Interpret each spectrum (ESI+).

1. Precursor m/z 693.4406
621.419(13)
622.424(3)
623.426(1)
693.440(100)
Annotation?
Likely formula C33H66O13 ([M+Na]+, ion C33H66NaO13+). Another ion of the same compound would help confirm this. Retention 6.1 min.

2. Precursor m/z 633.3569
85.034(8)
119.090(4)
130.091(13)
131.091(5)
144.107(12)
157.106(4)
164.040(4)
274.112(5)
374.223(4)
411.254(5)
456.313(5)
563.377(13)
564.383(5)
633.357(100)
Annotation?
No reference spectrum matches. Formula: undetermined. Retention 6.1 min.

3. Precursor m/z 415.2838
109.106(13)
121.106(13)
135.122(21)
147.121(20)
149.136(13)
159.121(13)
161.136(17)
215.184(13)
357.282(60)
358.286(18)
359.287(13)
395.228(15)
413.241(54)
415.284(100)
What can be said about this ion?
Ion formula C24H40NaO4+; adduct and structure open. A better scan would help confirm this. Much of the strong signal is not assigned to this ion. Retention 6.2 min.

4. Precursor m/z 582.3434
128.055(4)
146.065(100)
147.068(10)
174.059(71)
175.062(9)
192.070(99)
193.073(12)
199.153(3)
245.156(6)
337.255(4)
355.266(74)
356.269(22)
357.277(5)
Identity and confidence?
Ion formula C34H48NO7+; adduct and structure open. A better scan would help confirm this. Retention 6.3 min.

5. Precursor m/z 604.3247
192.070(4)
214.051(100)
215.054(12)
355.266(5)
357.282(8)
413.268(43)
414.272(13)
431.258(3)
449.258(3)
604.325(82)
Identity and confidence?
Tentative composition C34H47NNaO7+. Retention 6.3 min.
Peaks: m/z 214.051 C12H8NO3+ | m/z 604.325 C34H47NNaO7+ (precursor)
Ranked candidates for C34H47NO7 [M+Na]+: CC(CCC(=O)O)C1CCC2C3C(O)CC4CC(OC(=O)CC5C(=O)Nc6ccccc65)CCC4(C)C3CC(O)C12C (in silico) (23%) | not listed (77%)

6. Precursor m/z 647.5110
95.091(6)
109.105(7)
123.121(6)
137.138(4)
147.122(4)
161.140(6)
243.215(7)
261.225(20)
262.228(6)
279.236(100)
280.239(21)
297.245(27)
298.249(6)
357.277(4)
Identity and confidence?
Tentative composition C36H71O9+. Retention 6.3 min.
Peaks: m/z 261.225 C18H29O+ | m/z 279.236 C18H31O2+ | m/z 297.245 C18H33O3+

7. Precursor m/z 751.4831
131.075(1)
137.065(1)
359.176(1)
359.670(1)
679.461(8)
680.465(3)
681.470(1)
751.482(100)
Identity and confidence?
Tentative composition C36H72NaO14+. Another ion of the same compound would help confirm this. Retention 6.3 min.

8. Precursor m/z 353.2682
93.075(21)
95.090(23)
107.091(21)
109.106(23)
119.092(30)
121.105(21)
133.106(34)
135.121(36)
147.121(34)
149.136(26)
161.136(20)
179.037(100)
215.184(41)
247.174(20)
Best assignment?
Tentative composition C21H37O4+. A better scan would help confirm this. Much of the strong signal is not assigned to this ion. Retention 6.4 min.

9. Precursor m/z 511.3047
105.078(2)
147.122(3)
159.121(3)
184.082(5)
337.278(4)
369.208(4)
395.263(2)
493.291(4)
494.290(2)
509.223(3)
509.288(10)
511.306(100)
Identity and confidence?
Tentative composition C29H44NaO6+. A better scan would help confirm this. Retention 6.5 min.

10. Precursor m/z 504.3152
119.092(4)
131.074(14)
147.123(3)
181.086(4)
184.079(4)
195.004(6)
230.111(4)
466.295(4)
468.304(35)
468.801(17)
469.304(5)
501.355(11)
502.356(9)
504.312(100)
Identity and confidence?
Tentative composition C25H47NO7P+. Possibly formed in the source. Retention 6.6 min.

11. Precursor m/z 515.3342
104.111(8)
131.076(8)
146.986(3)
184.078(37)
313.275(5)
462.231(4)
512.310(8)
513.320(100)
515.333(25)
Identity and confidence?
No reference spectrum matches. Ranked ion formulas (unconfirmed): C26H47N2O8+ (score 0.13, explains 56%). Retention 6.6 min.

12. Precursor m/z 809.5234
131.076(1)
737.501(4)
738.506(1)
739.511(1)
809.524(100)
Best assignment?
Tentative composition C39H78NaO15+. Another ion of the same compound would help confirm this. Retention 6.6 min.
Peaks: m/z 737.501 C36H74NaO13+ | m/z 809.524 C39H78NaO15+ (precursor)

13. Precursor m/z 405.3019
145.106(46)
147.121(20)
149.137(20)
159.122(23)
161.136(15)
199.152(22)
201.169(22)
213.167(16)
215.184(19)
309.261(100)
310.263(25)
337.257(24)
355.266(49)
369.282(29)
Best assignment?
Ion formula C25H41O4+; adduct and structure open. A better scan would help confirm this. Retention 6.7 min.

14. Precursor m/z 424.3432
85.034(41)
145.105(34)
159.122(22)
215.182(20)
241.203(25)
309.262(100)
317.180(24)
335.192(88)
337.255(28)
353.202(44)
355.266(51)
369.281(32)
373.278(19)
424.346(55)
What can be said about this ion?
Tentative composition C25H46NO4+. A better scan would help confirm this. Much of the strong signal is not assigned to this ion. Retention 6.7 min.

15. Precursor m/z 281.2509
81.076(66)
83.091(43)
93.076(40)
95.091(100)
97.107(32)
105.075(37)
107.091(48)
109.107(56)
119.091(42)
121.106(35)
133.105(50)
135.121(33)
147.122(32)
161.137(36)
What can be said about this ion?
Ion formula C18H33O2+; adduct and structure open. Much of the strong signal is not assigned to this ion. Retention 6.8 min.

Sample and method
Organism or sample type: Mus musculus
Instrument: impact
Infection phase: post
Time: day 3 post-infection
Latitude and longitude as deposited: 32.84 N, 117.26 W
Extract: 50% methanol
Health: healthy
Treatment: uninfected control
Method: LC-MS C18 positive ESI, maXis Impact
Material: feces
